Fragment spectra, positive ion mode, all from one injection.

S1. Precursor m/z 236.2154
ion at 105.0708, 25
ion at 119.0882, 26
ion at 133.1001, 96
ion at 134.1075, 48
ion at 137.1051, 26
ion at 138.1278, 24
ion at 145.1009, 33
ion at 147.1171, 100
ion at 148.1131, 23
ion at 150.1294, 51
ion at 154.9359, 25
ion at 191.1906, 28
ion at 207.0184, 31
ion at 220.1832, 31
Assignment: Unassigned. tR 10.3 min.

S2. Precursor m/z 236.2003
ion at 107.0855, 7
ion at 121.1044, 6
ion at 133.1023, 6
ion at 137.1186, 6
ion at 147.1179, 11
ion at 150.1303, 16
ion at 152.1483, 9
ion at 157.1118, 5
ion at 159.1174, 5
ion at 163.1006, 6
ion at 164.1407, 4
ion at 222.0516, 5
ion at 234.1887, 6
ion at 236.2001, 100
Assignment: Ion formula probably C15H26NO+. tR 8.4 min.

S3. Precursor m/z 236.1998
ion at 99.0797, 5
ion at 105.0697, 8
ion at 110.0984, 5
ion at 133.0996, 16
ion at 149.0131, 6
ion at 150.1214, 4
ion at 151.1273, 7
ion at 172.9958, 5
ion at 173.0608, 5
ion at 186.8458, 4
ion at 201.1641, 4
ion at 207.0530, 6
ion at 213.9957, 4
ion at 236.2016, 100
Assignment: Ion formula probably C15H26NO+. This scan alone may not settle the call. tR 3.9 min.

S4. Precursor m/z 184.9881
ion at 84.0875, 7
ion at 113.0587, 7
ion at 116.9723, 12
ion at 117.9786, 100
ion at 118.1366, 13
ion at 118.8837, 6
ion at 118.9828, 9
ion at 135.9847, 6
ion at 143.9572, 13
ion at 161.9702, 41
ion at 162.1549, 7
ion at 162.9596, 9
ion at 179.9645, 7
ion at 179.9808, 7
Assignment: Likely inorganic or metal-containing ion. Estimated probability 0.80. tR 10.2 min.

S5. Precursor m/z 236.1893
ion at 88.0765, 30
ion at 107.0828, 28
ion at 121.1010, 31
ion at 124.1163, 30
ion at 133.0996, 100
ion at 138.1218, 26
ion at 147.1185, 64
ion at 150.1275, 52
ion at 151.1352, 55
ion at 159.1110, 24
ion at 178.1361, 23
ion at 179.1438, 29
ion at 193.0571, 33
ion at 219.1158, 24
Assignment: No confident match or formula. tR 8.8 min.

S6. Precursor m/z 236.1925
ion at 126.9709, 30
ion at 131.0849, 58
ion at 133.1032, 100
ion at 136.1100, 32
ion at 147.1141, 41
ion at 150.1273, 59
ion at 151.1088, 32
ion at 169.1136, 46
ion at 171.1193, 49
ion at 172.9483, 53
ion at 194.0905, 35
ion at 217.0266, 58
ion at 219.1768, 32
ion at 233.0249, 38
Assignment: No confident match or formula. tR 4.0 min.

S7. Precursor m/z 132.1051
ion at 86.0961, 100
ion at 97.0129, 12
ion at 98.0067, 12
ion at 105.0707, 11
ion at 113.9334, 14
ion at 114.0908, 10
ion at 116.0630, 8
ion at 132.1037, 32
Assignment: No confident match or formula. tR 5.5 min.

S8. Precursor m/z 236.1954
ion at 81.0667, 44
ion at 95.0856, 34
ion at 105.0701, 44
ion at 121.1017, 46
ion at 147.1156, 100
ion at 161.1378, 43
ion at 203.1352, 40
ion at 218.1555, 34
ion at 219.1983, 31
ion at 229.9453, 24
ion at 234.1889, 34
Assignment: Unknown. tR 6.9 min.

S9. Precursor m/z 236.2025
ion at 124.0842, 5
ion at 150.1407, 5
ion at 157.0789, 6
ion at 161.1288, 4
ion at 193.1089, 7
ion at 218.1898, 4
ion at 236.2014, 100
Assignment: Ion formula probably C15H26NO+. This scan alone may not settle the call. tR 7.9 min.

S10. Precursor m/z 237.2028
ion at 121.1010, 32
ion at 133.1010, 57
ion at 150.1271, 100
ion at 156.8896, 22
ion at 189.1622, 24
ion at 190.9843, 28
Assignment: Unassigned. tR 7.3 min.

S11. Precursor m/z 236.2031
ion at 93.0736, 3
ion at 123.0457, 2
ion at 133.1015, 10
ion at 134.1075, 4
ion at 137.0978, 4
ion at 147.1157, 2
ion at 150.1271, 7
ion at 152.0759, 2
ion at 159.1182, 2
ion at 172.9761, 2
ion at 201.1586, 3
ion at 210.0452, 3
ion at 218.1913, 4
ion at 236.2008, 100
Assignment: Precursor loses H2O to 218.1913. By mass alone: 133.1015 C10H13+. tR 9.0 min.

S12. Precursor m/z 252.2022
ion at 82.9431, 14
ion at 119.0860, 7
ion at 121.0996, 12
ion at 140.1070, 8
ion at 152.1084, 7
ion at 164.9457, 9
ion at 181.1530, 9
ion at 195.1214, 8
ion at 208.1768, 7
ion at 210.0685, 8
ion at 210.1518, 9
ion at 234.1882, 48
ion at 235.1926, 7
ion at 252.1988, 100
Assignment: No confident match or formula. tR 9.0 min.

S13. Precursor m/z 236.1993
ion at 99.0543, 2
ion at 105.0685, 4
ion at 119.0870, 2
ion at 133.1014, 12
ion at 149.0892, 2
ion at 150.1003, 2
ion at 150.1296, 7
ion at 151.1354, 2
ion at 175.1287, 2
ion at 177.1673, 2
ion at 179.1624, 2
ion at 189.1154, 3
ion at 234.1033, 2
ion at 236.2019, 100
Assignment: The ion is C15H26NO+. This scan alone may not settle the call. tR 9.4 min.

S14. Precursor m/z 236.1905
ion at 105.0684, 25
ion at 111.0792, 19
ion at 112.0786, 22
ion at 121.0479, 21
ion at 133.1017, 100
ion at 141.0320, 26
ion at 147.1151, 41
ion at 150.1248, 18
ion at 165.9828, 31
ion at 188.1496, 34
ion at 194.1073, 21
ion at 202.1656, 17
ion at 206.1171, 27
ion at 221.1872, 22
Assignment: No confident match or formula. tR 9.4 min.

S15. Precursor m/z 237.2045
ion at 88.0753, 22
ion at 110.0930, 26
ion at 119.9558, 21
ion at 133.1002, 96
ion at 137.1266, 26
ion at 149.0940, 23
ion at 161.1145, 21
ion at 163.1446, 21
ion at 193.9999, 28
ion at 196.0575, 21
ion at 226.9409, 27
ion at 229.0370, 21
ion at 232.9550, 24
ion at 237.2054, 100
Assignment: Unassigned. tR 4.6 min.

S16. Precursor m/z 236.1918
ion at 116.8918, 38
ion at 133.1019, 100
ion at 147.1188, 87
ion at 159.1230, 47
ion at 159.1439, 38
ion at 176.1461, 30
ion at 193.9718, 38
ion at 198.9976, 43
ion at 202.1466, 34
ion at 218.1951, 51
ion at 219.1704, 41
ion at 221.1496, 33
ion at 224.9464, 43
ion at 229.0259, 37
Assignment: Unknown. tR 5.4 min.

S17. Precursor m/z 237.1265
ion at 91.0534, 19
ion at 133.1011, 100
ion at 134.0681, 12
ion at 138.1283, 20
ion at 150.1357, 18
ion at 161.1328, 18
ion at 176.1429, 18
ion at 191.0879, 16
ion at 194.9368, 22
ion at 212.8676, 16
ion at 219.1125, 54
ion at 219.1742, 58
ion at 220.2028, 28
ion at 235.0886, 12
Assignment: Ion formula probably C17H17O+. This scan alone may not settle the call. tR 4.9 min.

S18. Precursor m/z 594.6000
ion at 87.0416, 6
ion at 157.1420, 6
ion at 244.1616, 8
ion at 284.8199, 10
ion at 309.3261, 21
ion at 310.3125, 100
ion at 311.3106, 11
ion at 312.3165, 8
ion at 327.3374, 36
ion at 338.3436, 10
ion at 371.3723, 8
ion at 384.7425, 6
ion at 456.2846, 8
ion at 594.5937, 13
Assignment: Ion formula probably C38H77N2O2+. The selected precursor is its M+1 isotope peak. tR 8.6 min.

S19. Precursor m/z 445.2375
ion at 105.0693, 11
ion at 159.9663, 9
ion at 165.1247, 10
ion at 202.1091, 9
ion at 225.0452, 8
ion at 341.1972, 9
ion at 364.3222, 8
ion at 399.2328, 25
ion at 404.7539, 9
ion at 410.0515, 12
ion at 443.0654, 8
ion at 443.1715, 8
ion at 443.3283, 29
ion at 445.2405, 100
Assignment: Precursor loses CH2O2 to 399.2328. By mass alone: 105.0693 C8H9+. tR 8.9 min.

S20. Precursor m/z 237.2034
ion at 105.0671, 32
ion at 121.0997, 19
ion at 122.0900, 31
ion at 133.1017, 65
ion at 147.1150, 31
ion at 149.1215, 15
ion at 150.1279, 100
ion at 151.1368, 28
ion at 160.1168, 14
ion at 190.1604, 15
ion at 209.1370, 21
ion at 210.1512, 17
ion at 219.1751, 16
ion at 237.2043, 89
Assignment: No confident match or formula. tR 9.1 min.

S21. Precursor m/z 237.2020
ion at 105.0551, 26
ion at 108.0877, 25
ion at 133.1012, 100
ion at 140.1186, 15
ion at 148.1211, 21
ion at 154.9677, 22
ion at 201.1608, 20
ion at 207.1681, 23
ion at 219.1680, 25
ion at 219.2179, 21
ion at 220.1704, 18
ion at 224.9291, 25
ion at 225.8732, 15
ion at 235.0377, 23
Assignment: No confident match or formula. tR 7.9 min.

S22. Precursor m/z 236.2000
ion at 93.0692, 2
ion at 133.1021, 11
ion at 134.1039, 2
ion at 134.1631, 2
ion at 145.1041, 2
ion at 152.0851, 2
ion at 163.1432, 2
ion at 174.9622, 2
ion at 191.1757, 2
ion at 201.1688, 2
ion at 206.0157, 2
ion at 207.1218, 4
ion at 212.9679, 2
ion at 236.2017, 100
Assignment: Ion formula probably C15H26NO+. tR 10.2 min.

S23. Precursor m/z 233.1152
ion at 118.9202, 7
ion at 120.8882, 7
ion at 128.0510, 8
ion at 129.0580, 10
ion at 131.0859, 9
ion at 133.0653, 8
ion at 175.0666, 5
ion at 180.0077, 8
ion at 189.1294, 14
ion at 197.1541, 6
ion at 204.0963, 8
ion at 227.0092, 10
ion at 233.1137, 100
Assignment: Ion formula probably C12H18NaO3+. This ion alone may not settle the call. tR 3.8 min.

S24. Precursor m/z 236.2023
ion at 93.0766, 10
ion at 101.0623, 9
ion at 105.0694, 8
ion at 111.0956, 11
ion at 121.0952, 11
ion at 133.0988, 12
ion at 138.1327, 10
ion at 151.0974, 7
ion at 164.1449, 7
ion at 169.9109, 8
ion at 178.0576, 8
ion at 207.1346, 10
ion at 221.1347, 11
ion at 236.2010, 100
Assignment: Ion formula probably C15H26NO+. This scan alone may not settle the call. tR 5.8 min.

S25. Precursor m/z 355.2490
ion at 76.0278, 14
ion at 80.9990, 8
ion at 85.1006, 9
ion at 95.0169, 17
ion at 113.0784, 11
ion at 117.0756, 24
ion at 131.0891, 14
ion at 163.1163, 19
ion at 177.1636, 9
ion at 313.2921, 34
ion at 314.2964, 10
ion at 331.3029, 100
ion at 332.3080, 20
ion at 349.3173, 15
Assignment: By mass alone: 85.1006 C6H13+. tR 8.3 min.

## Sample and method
Acquired on: maXis
Study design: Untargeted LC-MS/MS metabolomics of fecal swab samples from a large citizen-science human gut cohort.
Run details: run type: blank
Data set: AmericanGut3K dataset
